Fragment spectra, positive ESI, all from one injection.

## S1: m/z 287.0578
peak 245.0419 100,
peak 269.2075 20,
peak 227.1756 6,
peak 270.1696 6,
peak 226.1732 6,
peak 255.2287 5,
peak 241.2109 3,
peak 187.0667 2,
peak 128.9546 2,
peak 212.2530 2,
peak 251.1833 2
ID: Best ion formula, uncertain: C15H12ClN2O2+. Some main peaks are unassigned, so the spectrum may be mixed. It comes off at 2.9 min.

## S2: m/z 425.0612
peak 260.9922 100 [C7H11Cl2O6+],
peak 364.9526 31,
peak 186.9578 14 [C5HCl2N4+],
peak 343.1282 5,
peak 417.1561 2
ID: Best ion formula, uncertain: C14H19Cl2N4O7+. Confidence 0.66. It comes off at 2.6 min.

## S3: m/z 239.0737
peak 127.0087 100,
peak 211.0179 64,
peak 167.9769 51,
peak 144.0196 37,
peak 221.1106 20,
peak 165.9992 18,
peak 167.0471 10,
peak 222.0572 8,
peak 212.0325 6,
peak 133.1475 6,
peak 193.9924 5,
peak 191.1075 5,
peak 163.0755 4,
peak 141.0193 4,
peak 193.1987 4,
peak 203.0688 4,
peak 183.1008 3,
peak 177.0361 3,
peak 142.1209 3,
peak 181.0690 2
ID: Ion formula C10H9F2N4O+; adduct and structure open. This scan alone may not settle the call. Some main peaks are unassigned, so the spectrum may be mixed. It comes off at 3.4 min.

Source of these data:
Mass spectrometer: LTQ Velos ETD
Preparation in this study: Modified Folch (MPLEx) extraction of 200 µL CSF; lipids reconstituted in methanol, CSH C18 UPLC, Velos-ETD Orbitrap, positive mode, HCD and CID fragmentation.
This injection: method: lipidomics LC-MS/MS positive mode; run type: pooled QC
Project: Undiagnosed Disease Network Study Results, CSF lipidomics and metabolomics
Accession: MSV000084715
